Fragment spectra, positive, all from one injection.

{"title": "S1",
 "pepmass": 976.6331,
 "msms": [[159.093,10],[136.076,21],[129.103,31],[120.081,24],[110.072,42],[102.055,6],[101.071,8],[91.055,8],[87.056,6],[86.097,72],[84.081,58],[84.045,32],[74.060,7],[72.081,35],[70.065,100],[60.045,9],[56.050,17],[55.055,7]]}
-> Low-mass fragments fit 136.076 C8H10NO+, 129.103 C6H13N2O+, 120.081 C8H10N+, 86.097 C5H12N+, 84.081 C5H10N+, 84.045 C4H6NO+, 72.081 C4H10N+, 70.065 C4H8N+. Possible markers: 136.076 (tyrosine immonium), 120.081 (phenylalanine immonium), 86.097 (leucine or isoleucine immonium). RT 298 s.

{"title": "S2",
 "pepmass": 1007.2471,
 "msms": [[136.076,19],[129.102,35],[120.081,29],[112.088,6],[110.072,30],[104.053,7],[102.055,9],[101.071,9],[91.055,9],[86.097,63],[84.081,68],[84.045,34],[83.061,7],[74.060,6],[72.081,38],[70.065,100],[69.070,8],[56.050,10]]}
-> Low-mass fragments fit 120.081 C8H10N+, 101.071 C4H9N2O+, 86.097 C5H12N+, 84.081 C5H10N+, 84.045 C4H6NO+, 72.081 C4H10N+, 70.065 C4H8N+, 56.050 C3H6N+. Possible markers: 120.081 (phenylalanine immonium), 86.097 (leucine or isoleucine immonium), 84.081 (lysine or pipecolate immonium). RT 298 s.

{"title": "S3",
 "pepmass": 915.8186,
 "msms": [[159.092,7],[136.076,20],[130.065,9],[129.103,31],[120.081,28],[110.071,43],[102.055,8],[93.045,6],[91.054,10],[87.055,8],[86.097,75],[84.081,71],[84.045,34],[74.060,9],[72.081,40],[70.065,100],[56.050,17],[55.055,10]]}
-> Low-mass fragments fit 129.103 C6H13N2O+, 120.081 C8H10N+, 110.071 C5H8N3+, 86.097 C5H12N+, 84.081 C5H10N+, 84.045 C4H6NO+, 72.081 C4H10N+, 70.065 C4H8N+. Possible markers: 120.081 (phenylalanine immonium), 110.071 (histidine immonium), 86.097 (leucine or isoleucine immonium). RT 298 s.

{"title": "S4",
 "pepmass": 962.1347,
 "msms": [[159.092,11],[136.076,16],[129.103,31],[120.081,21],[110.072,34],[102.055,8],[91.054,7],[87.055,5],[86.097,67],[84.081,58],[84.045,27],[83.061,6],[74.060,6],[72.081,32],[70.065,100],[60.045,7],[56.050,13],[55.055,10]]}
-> Low-mass fragments fit 129.103 C6H13N2O+, 120.081 C8H10N+, 110.072 C5H8N3+, 86.097 C5H12N+, 84.081 C5H10N+, 84.045 C4H6NO+, 72.081 C4H10N+, 70.065 C4H8N+. Possible markers: 120.081 (phenylalanine immonium), 110.072 (histidine immonium), 86.097 (leucine or isoleucine immonium). RT 298 s.

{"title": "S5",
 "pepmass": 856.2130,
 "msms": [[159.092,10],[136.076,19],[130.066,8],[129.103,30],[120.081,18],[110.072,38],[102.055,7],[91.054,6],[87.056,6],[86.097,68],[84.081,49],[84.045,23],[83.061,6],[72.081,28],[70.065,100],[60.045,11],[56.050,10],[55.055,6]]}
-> Low-mass fragments fit 136.076 C8H10NO+, 129.103 C6H13N2O+, 120.081 C8H10N+, 86.097 C5H12N+, 84.081 C5H10N+, 84.045 C4H6NO+, 72.081 C4H10N+, 70.065 C4H8N+. Possible markers: 136.076 (tyrosine immonium), 120.081 (phenylalanine immonium), 86.097 (leucine or isoleucine immonium). RT 299 s.

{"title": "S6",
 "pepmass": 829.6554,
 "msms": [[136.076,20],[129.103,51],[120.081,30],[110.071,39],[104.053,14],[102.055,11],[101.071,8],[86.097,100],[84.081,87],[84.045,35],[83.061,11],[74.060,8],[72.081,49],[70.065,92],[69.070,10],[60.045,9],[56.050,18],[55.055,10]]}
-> Low-mass fragments fit 129.103 C6H13N2O+, 120.081 C8H10N+, 110.071 C5H8N3+, 86.097 C5H12N+, 84.081 C5H10N+, 84.045 C4H6NO+, 72.081 C4H10N+, 70.065 C4H8N+. Possible markers: 120.081 (phenylalanine immonium), 110.071 (histidine immonium), 86.097 (leucine or isoleucine immonium). RT 299 s.

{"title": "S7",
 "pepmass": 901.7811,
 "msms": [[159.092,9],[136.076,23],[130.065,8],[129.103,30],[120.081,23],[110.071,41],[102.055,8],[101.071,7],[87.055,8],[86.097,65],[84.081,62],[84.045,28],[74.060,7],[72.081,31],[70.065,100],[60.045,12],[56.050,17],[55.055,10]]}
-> Low-mass fragments fit 129.103 C6H13N2O+, 120.081 C8H10N+, 110.071 C5H8N3+, 86.097 C5H12N+, 84.081 C5H10N+, 84.045 C4H6NO+, 72.081 C4H10N+, 70.065 C4H8N+. Possible markers: 120.081 (phenylalanine immonium), 110.071 (histidine immonium), 86.097 (leucine or isoleucine immonium). RT 300 s.

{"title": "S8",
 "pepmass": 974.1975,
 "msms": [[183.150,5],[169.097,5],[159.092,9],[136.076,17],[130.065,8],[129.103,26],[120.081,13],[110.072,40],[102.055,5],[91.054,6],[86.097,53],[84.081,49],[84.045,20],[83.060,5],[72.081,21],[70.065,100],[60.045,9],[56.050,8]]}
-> Low-mass fragments fit 136.076 C8H10NO+, 129.103 C6H13N2O+, 110.072 C5H8N3+, 86.097 C5H12N+, 84.081 C5H10N+, 84.045 C4H6NO+, 72.081 C4H10N+, 70.065 C4H8N+. Possible markers: 136.076 (tyrosine immonium), 110.072 (histidine immonium), 86.097 (leucine or isoleucine immonium). RT 300 s.

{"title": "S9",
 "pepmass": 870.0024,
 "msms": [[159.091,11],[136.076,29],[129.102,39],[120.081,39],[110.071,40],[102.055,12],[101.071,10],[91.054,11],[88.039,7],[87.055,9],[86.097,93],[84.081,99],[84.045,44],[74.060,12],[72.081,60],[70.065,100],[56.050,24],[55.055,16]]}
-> Low-mass fragments fit 136.076 C8H10NO+, 120.081 C8H10N+, 110.071 C5H8N3+, 86.097 C5H12N+, 84.081 C5H10N+, 84.045 C4H6NO+, 72.081 C4H10N+, 70.065 C4H8N+. Possible markers: 136.076 (tyrosine immonium), 120.081 (phenylalanine immonium), 110.071 (histidine immonium). RT 300 s.

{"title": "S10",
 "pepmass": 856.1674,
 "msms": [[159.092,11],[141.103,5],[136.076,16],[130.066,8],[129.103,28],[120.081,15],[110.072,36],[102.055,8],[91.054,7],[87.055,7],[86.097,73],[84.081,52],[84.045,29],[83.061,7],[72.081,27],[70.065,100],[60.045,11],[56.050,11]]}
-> Low-mass fragments fit 136.076 C8H10NO+, 129.103 C6H13N2O+, 110.072 C5H8N3+, 86.097 C5H12N+, 84.081 C5H10N+, 84.045 C4H6NO+, 72.081 C4H10N+, 70.065 C4H8N+. Possible markers: 136.076 (tyrosine immonium), 110.072 (histidine immonium), 86.097 (leucine or isoleucine immonium). RT 301 s.

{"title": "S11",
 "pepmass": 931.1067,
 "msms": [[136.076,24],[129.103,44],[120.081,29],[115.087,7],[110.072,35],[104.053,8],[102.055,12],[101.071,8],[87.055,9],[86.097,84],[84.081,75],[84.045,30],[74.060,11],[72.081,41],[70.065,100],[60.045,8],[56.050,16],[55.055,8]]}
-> Low-mass fragments fit 129.103 C6H13N2O+, 120.081 C8H10N+, 110.072 C5H8N3+, 86.097 C5H12N+, 84.081 C5H10N+, 84.045 C4H6NO+, 72.081 C4H10N+, 70.065 C4H8N+. Possible markers: 120.081 (phenylalanine immonium), 110.072 (histidine immonium), 86.097 (leucine or isoleucine immonium). RT 301 s.

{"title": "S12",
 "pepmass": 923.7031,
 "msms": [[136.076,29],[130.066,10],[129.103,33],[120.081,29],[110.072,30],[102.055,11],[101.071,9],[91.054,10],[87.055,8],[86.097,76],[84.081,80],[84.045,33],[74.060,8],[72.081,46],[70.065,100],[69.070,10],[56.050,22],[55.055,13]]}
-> Low-mass fragments fit 136.076 C8H10NO+, 129.103 C6H13N2O+, 110.072 C5H8N3+, 86.097 C5H12N+, 84.081 C5H10N+, 84.045 C4H6NO+, 72.081 C4H10N+, 70.065 C4H8N+. Possible markers: 136.076 (tyrosine immonium), 110.072 (histidine immonium), 86.097 (leucine or isoleucine immonium). RT 302 s.

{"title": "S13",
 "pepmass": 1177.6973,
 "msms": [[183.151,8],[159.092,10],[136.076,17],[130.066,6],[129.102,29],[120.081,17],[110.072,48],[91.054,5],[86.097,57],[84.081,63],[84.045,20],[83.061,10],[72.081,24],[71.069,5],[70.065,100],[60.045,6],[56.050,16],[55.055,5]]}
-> Low-mass fragments fit 136.076 C8H10NO+, 129.102 C6H13N2O+, 120.081 C8H10N+, 86.097 C5H12N+, 84.081 C5H10N+, 84.045 C4H6NO+, 72.081 C4H10N+, 70.065 C4H8N+. Possible markers: 136.076 (tyrosine immonium), 120.081 (phenylalanine immonium), 86.097 (leucine or isoleucine immonium). RT 302 s.

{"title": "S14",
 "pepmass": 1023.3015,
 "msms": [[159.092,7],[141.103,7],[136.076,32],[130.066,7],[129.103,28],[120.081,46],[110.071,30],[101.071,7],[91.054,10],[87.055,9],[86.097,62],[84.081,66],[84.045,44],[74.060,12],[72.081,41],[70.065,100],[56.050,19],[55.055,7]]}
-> Low-mass fragments fit 136.076 C8H10NO+, 120.081 C8H10N+, 110.071 C5H8N3+, 86.097 C5H12N+, 84.081 C5H10N+, 84.045 C4H6NO+, 72.081 C4H10N+, 70.065 C4H8N+. Possible markers: 136.076 (tyrosine immonium), 120.081 (phenylalanine immonium), 110.071 (histidine immonium). RT 303 s.

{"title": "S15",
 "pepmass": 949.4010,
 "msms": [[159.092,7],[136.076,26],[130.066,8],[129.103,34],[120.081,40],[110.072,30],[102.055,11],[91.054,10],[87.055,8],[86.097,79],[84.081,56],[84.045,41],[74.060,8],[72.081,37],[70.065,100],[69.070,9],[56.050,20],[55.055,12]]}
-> Low-mass fragments fit 136.076 C8H10NO+, 129.103 C6H13N2O+, 120.081 C8H10N+, 86.097 C5H12N+, 84.081 C5H10N+, 84.045 C4H6NO+, 72.081 C4H10N+, 70.065 C4H8N+. Possible markers: 136.076 (tyrosine immonium), 120.081 (phenylalanine immonium), 86.097 (leucine or isoleucine immonium). RT 303 s.

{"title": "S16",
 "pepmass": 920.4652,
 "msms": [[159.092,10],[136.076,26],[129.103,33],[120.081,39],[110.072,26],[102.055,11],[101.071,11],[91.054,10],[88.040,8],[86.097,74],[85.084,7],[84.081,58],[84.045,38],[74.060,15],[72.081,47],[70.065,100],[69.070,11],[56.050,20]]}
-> Low-mass fragments fit 136.076 C8H10NO+, 129.103 C6H13N2O+, 120.081 C8H10N+, 86.097 C5H12N+, 84.081 C5H10N+, 84.045 C4H6NO+, 72.081 C4H10N+, 70.065 C4H8N+. Possible markers: 136.076 (tyrosine immonium), 120.081 (phenylalanine immonium), 86.097 (leucine or isoleucine immonium). RT 303 s.

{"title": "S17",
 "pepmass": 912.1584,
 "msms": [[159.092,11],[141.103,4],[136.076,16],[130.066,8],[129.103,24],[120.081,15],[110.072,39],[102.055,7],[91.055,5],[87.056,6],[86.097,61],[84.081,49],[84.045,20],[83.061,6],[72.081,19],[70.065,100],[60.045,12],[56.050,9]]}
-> Low-mass fragments fit 136.076 C8H10NO+, 129.103 C6H13N2O+, 120.081 C8H10N+, 86.097 C5H12N+, 84.081 C5H10N+, 84.045 C4H6NO+, 72.081 C4H10N+, 70.065 C4H8N+. Possible markers: 136.076 (tyrosine immonium), 86.097 (leucine or isoleucine immonium), 84.081 (lysine or pipecolate immonium). RT 303 s.

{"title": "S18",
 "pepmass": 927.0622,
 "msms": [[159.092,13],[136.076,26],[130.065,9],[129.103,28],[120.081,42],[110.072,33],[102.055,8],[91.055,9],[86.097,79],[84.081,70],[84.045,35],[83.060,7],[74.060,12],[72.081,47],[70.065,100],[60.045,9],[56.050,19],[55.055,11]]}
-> Low-mass fragments fit 136.076 C8H10NO+, 129.103 C6H13N2O+, 120.081 C8H10N+, 86.097 C5H12N+, 84.081 C5H10N+, 84.045 C4H6NO+, 72.081 C4H10N+, 70.065 C4H8N+. Possible markers: 136.076 (tyrosine immonium), 120.081 (phenylalanine immonium), 86.097 (leucine or isoleucine immonium). RT 304 s.

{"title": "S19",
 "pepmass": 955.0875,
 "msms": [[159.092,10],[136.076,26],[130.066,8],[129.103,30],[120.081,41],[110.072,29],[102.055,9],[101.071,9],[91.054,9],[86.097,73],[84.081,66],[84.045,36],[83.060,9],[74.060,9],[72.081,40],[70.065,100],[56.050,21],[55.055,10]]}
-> Low-mass fragments fit 129.103 C6H13N2O+, 120.081 C8H10N+, 110.072 C5H8N3+, 86.097 C5H12N+, 84.081 C5H10N+, 84.045 C4H6NO+, 72.081 C4H10N+, 70.065 C4H8N+. Possible markers: 120.081 (phenylalanine immonium), 110.072 (histidine immonium), 86.097 (leucine or isoleucine immonium). RT 304 s.

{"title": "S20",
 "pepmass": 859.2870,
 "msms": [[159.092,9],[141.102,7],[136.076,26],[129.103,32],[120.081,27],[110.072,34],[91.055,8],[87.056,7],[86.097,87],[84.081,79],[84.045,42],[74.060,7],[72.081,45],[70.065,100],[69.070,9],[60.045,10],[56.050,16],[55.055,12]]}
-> Low-mass fragments fit 129.103 C6H13N2O+, 120.081 C8H10N+, 86.097 C5H12N+, 84.081 C5H10N+, 84.045 C4H6NO+, 72.081 C4H10N+, 70.065 C4H8N+, 56.050 C3H6N+. Possible markers: 120.081 (phenylalanine immonium), 86.097 (leucine or isoleucine immonium), 84.081 (lysine or pipecolate immonium). RT 304 s.

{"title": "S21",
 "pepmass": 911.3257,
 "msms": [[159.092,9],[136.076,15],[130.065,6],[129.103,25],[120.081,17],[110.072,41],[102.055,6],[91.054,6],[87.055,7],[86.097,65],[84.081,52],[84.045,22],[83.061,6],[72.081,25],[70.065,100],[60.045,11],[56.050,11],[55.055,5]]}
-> Low-mass fragments fit 129.103 C6H13N2O+, 120.081 C8H10N+, 110.072 C5H8N3+, 86.097 C5H12N+, 84.081 C5H10N+, 84.045 C4H6NO+, 72.081 C4H10N+, 70.065 C4H8N+. Possible markers: 120.081 (phenylalanine immonium), 110.072 (histidine immonium), 86.097 (leucine or isoleucine immonium). RT 305 s.

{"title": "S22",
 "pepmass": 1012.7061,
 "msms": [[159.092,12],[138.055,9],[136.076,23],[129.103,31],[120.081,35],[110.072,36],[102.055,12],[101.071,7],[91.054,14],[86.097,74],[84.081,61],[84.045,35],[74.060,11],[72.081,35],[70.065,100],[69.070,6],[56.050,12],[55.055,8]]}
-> Low-mass fragments fit 136.076 C8H10NO+, 129.103 C6H13N2O+, 120.081 C8H10N+, 86.097 C5H12N+, 84.081 C5H10N+, 84.045 C4H6NO+, 72.081 C4H10N+, 70.065 C4H8N+. Possible markers: 136.076 (tyrosine immonium), 120.081 (phenylalanine immonium), 86.097 (leucine or isoleucine immonium). RT 305 s.

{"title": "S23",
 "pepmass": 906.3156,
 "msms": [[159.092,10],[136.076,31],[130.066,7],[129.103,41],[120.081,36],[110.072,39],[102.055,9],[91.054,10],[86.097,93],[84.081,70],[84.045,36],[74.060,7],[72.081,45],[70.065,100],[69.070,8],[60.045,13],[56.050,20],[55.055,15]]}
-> Ion formula probably C46H52NO18+. Another ion of the same compound would help confirm this. Confidence 0.59. RT 305 s.

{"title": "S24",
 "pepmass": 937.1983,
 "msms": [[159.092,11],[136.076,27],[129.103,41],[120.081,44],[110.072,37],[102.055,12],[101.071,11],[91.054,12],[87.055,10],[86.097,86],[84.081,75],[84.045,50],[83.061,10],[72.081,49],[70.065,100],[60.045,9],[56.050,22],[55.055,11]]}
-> Low-mass fragments fit 129.103 C6H13N2O+, 120.081 C8H10N+, 86.097 C5H12N+, 84.081 C5H10N+, 84.045 C4H6NO+, 72.081 C4H10N+, 70.065 C4H8N+, 56.050 C3H6N+. Possible markers: 120.081 (phenylalanine immonium), 86.097 (leucine or isoleucine immonium), 84.081 (lysine or pipecolate immonium). RT 306 s.

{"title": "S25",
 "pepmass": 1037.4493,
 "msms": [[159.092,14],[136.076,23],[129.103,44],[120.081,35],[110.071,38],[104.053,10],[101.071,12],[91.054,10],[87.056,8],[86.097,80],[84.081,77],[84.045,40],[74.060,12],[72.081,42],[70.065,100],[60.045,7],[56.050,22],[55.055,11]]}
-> Low-mass fragments fit 129.103 C6H13N2O+, 120.081 C8H10N+, 110.071 C5H8N3+, 86.097 C5H12N+, 84.081 C5H10N+, 84.045 C4H6NO+, 72.081 C4H10N+, 70.065 C4H8N+. Possible markers: 120.081 (phenylalanine immonium), 110.071 (histidine immonium), 86.097 (leucine or isoleucine immonium). RT 306 s.

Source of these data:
MS platform: Q Exactive
Run type: blank
Title: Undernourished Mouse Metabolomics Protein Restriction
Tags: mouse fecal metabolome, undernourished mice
